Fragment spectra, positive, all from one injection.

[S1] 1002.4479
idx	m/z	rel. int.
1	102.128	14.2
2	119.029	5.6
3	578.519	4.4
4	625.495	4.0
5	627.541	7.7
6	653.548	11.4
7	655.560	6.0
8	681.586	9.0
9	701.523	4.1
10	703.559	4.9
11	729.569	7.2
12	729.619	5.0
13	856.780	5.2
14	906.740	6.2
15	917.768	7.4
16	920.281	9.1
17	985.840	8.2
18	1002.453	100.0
Small ions: 102.128 C6H16N+. tR 628 s.

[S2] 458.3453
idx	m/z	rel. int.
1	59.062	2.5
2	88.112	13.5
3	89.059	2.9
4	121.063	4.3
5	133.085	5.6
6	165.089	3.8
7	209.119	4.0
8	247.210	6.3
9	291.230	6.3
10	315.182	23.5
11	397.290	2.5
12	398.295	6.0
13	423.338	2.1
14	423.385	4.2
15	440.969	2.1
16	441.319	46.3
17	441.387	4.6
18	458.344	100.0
Losses from the precursor: NH3 to 441.319. Small ions: 89.059 C4H9O2+, 88.112 C5H14N+. tR 685 s.

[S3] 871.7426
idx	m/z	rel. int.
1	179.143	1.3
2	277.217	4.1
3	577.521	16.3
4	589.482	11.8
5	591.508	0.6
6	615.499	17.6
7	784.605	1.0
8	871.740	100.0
Tentative composition C55H99O7+. tR 563 s.
Peak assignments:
  m/z 179.143 C12H19O+
  m/z 277.217 C18H29O2+
  m/z 577.521 C37H69O4+
  m/z 589.482 C37H65O5+
  m/z 615.499 C39H67O5+
  m/z 871.740 precursor

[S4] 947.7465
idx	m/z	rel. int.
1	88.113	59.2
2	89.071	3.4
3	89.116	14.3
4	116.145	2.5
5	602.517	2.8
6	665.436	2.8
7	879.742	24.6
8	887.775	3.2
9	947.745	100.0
Tentative composition C59H104KO6+. This ion alone may not settle the call. tR 622 s.

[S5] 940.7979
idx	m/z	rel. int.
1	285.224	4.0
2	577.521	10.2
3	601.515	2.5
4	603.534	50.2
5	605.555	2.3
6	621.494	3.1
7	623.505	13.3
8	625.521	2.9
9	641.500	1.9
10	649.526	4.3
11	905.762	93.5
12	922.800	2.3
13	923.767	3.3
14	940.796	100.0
Tentative composition C59H106NO7+. tR 563 s.
Peak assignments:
  m/z 577.521 C37H69O4+
  m/z 603.534 C39H71O4+
  m/z 623.505 C41H67O4+
  m/z 905.762 C59H101O6+ (loss of H2O + NH3)
  m/z 940.796 precursor

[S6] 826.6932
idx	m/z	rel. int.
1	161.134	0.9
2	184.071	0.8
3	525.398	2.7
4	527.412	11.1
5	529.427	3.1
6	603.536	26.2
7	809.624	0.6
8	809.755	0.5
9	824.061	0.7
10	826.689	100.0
Tentative composition C52H92NO6+. tR 578 s.
Peak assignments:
  m/z 527.412 C34H55O4+
  m/z 529.427 C34H57O4+
  m/z 603.536 C39H71O4+
  m/z 826.689 precursor

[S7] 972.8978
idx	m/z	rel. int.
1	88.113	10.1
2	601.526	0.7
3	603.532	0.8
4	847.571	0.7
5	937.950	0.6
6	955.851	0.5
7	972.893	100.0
Tentative composition C62H118NO6+. Estimated probability 0.82. tR 640 s.
Peak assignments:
  m/z 603.532 C39H71O4+
  m/z 972.893 precursor

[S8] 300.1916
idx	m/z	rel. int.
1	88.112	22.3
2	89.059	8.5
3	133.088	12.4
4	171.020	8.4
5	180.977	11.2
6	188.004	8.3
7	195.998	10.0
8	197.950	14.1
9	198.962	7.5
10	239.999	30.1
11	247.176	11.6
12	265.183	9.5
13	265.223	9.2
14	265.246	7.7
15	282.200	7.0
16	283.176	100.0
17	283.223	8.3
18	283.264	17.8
Small ions: 89.059 C4H9O2+, 88.112 C5H14N+. tR 708 s.

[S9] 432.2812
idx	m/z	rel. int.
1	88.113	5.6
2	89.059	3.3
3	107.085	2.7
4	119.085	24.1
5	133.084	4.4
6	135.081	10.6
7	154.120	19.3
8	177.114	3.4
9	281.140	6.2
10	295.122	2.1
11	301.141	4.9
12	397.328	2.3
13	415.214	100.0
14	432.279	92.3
Small ions: 135.081 C9H11O+, 119.085 C9H11+, 88.113 C5H14N+. tR 735 s.

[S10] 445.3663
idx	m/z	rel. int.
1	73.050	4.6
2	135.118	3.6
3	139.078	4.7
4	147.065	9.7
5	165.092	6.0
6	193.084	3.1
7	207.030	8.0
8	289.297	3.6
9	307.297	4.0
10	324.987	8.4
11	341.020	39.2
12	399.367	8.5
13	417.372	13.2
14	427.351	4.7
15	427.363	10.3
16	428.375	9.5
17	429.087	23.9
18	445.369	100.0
Likely siloxane background ion. Estimated probability 0.95. tR 608 s.

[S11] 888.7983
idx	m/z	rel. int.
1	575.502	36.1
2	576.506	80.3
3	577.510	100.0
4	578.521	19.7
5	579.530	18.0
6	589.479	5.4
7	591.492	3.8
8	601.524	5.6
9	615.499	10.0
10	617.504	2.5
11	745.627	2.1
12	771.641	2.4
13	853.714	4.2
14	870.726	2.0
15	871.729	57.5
The ion is C56H104NO6+. The selected precursor is its M+2 isotope peak. tR 584 s.

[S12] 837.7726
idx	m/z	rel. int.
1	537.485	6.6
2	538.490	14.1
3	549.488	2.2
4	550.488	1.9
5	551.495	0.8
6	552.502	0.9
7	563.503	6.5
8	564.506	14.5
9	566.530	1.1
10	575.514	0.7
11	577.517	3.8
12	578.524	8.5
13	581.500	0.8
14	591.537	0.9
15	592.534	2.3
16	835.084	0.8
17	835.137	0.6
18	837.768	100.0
Tentative composition C51H101N2O6+. This ion alone may not settle the call. tR 619 s.

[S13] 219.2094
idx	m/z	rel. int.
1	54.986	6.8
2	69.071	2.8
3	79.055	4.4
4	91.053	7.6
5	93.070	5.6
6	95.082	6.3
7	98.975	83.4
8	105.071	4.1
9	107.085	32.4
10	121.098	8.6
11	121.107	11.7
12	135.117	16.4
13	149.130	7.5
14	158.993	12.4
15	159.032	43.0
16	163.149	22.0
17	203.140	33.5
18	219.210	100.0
Small ions: 135.117 C10H15+, 107.085 C8H11+, 93.070 C7H9+, 91.053 C7H7+, 79.055 C6H7+. tR 654 s.

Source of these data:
Study design: Tibialis anterior muscle from wild type mice and mdx/mTR mice, a model of muscular dystrophy, was profiled by metabolomics and shotgun lipidomics. The two genotype groups (6 mice each) are compared.
Run type: pooled QC
Method: positive mode
Project: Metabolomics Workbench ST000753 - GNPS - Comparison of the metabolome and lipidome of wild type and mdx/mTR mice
Tags: Metabolomics Workbench, ST000753, MS analysis
Repository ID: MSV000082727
